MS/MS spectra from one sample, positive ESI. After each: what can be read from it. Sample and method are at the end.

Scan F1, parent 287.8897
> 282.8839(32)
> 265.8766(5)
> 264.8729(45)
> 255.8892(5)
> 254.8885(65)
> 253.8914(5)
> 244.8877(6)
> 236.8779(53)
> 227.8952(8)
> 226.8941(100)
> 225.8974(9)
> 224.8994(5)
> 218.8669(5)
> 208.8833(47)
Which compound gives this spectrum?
Reads as inorganic or metal-containing ion. It comes off at 0.0 min.

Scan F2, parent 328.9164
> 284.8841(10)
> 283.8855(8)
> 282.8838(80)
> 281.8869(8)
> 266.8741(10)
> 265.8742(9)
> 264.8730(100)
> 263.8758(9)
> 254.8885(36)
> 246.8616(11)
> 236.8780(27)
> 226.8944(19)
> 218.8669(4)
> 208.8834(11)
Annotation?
Reads as inorganic or metal-containing ion. It comes off at 0.0 min.

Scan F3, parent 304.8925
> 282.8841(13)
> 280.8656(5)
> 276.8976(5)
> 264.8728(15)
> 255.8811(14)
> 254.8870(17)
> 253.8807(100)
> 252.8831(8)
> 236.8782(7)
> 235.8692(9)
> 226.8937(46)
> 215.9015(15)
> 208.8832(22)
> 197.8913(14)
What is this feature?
Reads as inorganic or metal-containing ion. It comes off at 0.0 min.

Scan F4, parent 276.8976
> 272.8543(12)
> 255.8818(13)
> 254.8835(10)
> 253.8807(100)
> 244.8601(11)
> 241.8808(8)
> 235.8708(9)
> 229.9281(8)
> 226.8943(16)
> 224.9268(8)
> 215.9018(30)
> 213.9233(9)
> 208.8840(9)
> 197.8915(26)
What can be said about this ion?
Reads as inorganic or metal-containing ion. It comes off at 0.0 min.

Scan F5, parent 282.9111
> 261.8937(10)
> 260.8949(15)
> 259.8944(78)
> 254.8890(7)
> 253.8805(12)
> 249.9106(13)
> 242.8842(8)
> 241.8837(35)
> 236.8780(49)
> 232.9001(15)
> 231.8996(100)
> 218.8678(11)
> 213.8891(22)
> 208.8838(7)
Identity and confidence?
Reads as inorganic or metal-containing ion. It comes off at 0.0 min.

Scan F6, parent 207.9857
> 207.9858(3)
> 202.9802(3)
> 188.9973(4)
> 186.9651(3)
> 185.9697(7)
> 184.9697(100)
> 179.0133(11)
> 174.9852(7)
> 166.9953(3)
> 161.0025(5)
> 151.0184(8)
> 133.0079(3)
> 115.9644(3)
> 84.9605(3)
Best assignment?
Reads as inorganic or metal-containing ion. It comes off at 1.3 min.

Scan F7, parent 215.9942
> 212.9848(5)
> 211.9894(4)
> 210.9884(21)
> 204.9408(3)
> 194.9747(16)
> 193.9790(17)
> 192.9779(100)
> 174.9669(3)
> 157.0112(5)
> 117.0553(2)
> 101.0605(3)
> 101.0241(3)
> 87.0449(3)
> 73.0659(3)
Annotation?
Reads as inorganic or metal-containing ion. It comes off at 1.3 min.

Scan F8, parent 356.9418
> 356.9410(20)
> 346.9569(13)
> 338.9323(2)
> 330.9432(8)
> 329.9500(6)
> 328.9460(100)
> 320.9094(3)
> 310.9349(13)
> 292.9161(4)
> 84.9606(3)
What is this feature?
Reads as inorganic or metal-containing ion. It comes off at 1.3 min.

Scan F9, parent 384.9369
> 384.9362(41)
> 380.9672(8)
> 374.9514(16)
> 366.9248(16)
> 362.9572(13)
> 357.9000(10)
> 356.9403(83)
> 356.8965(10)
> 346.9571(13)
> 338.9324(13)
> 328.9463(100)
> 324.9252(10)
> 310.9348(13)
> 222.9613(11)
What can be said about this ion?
Reads as inorganic or metal-containing ion. It comes off at 1.3 min.

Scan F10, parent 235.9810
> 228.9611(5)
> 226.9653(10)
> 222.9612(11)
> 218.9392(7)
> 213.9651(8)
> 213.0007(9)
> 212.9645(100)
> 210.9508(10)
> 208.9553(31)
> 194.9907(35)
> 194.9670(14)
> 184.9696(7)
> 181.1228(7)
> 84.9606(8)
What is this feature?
Reads as inorganic or metal-containing ion. It comes off at 1.3 min.

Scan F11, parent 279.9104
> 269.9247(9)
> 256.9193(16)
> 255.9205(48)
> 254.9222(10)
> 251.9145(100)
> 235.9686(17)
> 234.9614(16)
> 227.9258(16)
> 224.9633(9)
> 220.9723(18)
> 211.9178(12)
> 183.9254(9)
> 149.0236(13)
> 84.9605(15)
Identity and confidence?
Reads as inorganic or metal-containing ion. It comes off at 1.3 min.

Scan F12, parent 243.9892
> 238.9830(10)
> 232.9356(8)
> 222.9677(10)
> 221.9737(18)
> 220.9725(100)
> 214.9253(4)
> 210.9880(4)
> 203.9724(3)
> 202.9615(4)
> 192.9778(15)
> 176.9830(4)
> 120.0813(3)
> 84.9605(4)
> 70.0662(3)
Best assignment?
Reads as inorganic or metal-containing ion. It comes off at 1.3 min.

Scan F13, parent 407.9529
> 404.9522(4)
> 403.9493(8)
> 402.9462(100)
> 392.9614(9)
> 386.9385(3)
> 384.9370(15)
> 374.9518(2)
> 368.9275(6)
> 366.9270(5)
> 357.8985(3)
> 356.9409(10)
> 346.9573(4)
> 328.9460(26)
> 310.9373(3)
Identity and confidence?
Reads as inorganic or metal-containing ion. It comes off at 1.3 min.

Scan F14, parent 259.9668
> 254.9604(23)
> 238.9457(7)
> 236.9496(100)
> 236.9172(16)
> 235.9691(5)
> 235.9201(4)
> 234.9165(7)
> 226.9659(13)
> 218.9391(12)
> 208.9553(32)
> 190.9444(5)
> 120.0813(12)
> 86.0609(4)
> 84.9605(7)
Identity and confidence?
Reads as inorganic or metal-containing ion. It comes off at 1.3 min.

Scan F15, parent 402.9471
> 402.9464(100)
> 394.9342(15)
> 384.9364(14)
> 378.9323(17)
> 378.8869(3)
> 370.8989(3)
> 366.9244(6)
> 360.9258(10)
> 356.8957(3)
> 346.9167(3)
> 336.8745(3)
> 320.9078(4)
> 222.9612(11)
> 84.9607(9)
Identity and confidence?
Reads as inorganic or metal-containing ion. It comes off at 1.3 min.

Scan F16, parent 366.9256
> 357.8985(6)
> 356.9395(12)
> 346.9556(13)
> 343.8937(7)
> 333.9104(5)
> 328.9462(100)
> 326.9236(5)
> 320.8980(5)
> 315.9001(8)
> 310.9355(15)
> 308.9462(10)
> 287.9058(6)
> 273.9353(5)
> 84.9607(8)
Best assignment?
Reads as inorganic or metal-containing ion. It comes off at 1.3 min.

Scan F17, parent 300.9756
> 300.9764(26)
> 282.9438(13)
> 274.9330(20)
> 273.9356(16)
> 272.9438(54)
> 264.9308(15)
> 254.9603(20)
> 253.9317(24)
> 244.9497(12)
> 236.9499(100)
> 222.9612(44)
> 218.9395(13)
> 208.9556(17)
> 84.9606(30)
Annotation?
Reads as inorganic or metal-containing ion. It comes off at 1.3 min.

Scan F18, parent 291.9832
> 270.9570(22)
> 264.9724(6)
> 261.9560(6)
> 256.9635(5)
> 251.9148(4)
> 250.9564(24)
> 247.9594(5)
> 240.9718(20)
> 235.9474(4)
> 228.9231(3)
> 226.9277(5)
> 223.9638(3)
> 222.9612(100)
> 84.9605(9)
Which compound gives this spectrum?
Reads as inorganic or metal-containing ion. It comes off at 1.3 min.

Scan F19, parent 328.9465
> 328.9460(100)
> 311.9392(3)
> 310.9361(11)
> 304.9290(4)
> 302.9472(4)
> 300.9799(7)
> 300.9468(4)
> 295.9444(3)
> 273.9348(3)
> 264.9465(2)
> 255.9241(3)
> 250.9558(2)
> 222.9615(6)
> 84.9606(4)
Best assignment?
Reads as inorganic or metal-containing ion. It comes off at 1.3 min.

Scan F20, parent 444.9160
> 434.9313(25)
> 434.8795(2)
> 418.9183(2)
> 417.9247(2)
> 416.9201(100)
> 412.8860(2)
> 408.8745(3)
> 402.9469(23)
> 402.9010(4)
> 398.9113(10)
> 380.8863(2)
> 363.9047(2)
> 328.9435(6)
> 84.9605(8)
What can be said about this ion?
Reads as inorganic or metal-containing ion. It comes off at 1.3 min.

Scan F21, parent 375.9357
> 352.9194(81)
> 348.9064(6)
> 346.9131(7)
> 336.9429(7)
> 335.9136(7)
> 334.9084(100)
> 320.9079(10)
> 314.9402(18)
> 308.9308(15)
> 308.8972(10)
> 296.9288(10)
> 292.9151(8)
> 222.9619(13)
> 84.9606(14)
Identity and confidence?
Reads as inorganic or metal-containing ion. It comes off at 1.3 min.

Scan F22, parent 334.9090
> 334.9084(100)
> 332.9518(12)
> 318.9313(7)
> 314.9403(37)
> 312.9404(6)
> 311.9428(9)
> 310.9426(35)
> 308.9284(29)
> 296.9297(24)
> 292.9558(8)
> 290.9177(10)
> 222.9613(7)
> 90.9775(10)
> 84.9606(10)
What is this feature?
Reads as inorganic or metal-containing ion. It comes off at 1.4 min.

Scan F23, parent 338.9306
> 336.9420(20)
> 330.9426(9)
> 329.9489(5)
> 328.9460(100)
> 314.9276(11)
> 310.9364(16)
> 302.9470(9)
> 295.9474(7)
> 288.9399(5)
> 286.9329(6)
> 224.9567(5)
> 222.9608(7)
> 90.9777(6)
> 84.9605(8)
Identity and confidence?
Reads as inorganic or metal-containing ion. It comes off at 1.4 min.

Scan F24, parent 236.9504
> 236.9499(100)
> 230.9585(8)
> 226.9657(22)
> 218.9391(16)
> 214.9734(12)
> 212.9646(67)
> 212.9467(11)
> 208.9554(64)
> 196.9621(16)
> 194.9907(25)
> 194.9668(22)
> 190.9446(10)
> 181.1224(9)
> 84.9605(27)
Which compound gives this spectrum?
Reads as inorganic or metal-containing ion. It comes off at 1.4 min.

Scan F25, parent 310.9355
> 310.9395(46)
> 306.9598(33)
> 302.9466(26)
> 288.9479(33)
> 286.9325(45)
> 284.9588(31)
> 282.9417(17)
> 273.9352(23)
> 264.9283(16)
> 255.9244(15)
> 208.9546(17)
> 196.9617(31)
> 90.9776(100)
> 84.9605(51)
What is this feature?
Reads as inorganic or metal-containing ion. It comes off at 1.4 min.

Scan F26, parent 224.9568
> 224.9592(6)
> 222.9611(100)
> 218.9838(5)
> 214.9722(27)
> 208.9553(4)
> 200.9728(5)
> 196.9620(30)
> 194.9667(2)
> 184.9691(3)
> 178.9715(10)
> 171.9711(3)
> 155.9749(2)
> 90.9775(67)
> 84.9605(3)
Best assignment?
Reads as inorganic or metal-containing ion. It comes off at 1.4 min.

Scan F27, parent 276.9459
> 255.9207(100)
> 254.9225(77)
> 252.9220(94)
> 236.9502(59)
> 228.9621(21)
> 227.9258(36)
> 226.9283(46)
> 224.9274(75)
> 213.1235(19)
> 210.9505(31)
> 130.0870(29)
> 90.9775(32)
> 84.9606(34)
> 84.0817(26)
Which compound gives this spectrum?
Reads as inorganic or metal-containing ion. It comes off at 1.4 min.

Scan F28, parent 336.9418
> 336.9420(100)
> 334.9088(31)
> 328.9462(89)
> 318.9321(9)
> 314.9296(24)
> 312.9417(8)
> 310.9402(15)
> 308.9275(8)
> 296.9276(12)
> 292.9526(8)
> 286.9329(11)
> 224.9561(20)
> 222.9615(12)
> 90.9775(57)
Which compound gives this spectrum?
Reads as inorganic or metal-containing ion. It comes off at 1.4 min.

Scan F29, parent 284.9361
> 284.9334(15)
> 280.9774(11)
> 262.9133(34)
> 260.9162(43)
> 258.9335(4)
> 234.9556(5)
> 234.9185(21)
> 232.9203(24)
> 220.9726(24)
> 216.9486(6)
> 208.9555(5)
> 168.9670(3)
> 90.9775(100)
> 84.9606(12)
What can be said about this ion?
Reads as inorganic or metal-containing ion. It comes off at 1.4 min.

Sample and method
Instrument: Q Exactive
Run type: blank
Title: Fusarium
Repository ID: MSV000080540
